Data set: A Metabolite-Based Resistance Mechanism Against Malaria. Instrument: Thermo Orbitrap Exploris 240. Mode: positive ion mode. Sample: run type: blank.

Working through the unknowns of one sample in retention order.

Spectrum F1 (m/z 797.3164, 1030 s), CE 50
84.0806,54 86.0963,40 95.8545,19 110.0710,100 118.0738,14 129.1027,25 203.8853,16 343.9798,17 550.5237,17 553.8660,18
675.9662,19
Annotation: No confident formula. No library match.

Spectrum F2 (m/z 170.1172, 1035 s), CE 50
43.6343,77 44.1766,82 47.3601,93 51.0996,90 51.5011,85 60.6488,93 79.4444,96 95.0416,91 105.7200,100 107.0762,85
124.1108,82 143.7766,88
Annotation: Best ion formula, uncertain: C9H16NO2+. Much of the strong signal is not assigned to this ion.

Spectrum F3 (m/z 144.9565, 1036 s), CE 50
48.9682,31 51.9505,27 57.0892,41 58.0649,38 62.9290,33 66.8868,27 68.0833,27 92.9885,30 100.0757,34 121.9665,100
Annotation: Reads as inorganic or metal-containing ion.

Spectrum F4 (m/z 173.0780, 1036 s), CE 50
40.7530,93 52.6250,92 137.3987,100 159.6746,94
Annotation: The ion is C6H14NaO4+. This ion alone may not settle the call. Much of the strong signal is not assigned to this ion. The spectrum may be mixed.

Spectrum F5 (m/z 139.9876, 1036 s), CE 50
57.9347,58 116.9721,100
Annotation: Reads as inorganic or metal-containing ion. A better scan would help confirm this.

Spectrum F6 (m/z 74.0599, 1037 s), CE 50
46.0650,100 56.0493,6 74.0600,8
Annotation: Tentatively Dimethylformamide, CN(C)C=O (C3H7NO, [M+H]+). The spectrum may be mixed.
Candidates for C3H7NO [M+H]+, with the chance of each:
Dimethylformamide, CN(C)C=O 0.53
N-Methylacetamide, CNC(C)=O 0.13
Aminoacetone, CC(=O)CN 0.04
Propanamide, CCC(N)=O 0.03
other 0.27
Peak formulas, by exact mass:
m/z 46.0650 C2H8N+
m/z 56.0493 C3H6N+
m/z 74.0600 precursor

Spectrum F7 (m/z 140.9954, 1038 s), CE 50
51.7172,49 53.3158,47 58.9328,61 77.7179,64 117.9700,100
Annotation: Reads as inorganic or metal-containing ion. A better scan would help confirm this.

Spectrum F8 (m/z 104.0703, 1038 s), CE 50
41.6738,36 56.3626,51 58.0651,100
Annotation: The ion is C4H10NO2+. A better scan would help confirm this.
Candidates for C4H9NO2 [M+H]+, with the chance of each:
N-Ethylglycine, CCNCC(=O)O 0.06
Dimethylglycine, CN(C)CC(=O)O 0.05
2-aminobutyric acid, CCC(N)C(=O)O 0.03
other 0.86
Peak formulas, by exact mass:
m/z 58.0651 C3H8N+

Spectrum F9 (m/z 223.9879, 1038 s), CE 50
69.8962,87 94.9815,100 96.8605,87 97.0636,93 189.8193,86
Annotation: Reads as inorganic or metal-containing ion.

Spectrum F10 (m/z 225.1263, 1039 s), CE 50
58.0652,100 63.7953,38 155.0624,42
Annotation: The ion is C8H21N2O3S+. A better scan would help confirm this.
Candidates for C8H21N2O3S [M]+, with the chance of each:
3-aminopropyl-dimethyl-(3-sulfopropyl)azanium, C[N+](C)(CCCN)CCCS(=O)(=O)O 0.30
other 0.70
Peak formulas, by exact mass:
m/z 58.0652 C3H8N+

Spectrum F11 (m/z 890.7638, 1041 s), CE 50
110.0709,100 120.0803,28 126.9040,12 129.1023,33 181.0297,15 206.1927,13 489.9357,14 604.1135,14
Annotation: No confident formula. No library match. The spectrum may be mixed.

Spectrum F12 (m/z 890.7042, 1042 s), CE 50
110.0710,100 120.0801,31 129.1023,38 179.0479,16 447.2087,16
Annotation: No confident formula. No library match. The spectrum may be mixed.

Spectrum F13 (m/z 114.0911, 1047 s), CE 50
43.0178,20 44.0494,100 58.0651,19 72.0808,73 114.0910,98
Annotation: Best ion formula, uncertain: C6H12NO+. The spectrum may be mixed.
Peak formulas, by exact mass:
m/z 43.0178 C2H3O+
m/z 44.0494 C2H6N+
m/z 58.0651 C3H8N+
m/z 72.0808 C4H10N+
m/z 114.0910 precursor

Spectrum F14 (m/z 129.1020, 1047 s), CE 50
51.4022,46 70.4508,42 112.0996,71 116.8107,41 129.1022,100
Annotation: Best ion formula, uncertain: C6H13N2O+. A better scan would help confirm this.

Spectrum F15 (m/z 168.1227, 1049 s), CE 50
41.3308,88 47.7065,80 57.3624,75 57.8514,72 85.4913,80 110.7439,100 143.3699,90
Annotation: The ion is C6H18NO4+. This ion alone may not settle the call. Much of the strong signal is not assigned to this ion. The spectrum may be mixed.

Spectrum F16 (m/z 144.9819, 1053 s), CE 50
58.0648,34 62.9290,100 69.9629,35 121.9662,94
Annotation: Reads as inorganic or metal-containing ion. The spectrum may be mixed.

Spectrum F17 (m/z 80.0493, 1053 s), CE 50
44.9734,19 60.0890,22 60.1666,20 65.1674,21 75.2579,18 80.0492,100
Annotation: The ion is C5H6N+. Possibly formed in the source.

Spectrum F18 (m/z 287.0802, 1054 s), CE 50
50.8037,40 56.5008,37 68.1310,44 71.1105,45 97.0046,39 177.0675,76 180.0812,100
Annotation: Best ion formula, uncertain: C9H21O6P2+. A better scan would help confirm this.

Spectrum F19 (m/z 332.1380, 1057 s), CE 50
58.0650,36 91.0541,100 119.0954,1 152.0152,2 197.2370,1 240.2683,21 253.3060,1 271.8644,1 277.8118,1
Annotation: No confident formula. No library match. The spectrum may be mixed.

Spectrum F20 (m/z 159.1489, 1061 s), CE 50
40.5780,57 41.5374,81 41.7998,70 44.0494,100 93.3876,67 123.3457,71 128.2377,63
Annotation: The ion is C8H19N2O+. A better scan would help confirm this. Much of the strong signal is not assigned to this ion.

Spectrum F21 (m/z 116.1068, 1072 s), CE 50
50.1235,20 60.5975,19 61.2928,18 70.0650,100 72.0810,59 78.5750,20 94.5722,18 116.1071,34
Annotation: The ion is C6H14NO+.
Peak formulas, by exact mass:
m/z 70.0650 C4H8N+
m/z 72.0810 C4H10N+
m/z 116.1071 precursor

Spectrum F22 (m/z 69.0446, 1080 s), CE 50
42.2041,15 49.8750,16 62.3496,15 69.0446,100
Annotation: The ion is C3H5N2+. Possibly formed in the source.

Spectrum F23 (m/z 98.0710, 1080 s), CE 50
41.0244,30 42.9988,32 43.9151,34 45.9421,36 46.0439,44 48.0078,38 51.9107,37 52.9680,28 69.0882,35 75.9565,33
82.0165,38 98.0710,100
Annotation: The ion is C4H8N3+. A better scan would help confirm this. Much of the strong signal is not assigned to this ion. The spectrum may be mixed.

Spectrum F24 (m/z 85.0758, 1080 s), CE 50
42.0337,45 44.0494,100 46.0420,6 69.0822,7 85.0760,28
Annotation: Best ion formula, uncertain: C4H9N2+.
Peak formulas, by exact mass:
m/z 42.0337 C2H4N+
m/z 44.0494 C2H6N+
m/z 85.0760 precursor

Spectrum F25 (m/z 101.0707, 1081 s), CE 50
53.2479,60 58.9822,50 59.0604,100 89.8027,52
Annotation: The ion is C4H9N2O+. A better scan would help confirm this. Much of the strong signal is not assigned to this ion. The spectrum may be mixed.

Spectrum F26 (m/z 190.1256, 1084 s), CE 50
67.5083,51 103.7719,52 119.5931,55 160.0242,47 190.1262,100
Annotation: Best ion formula, uncertain: C9H20NOS+. A better scan would help confirm this. Much of the strong signal is not assigned to this ion.

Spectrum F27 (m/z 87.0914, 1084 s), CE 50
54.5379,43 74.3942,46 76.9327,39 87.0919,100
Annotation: The ion is C4H11N2+. A better scan would help confirm this. Much of the strong signal is not assigned to this ion.

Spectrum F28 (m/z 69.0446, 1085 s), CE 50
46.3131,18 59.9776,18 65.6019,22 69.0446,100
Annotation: Best ion formula, uncertain: C3H5N2+. Possibly formed in the source.

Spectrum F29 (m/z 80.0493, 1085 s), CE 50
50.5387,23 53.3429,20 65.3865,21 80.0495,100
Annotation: Best ion formula, uncertain: C5H6N+. Possibly formed in the source.
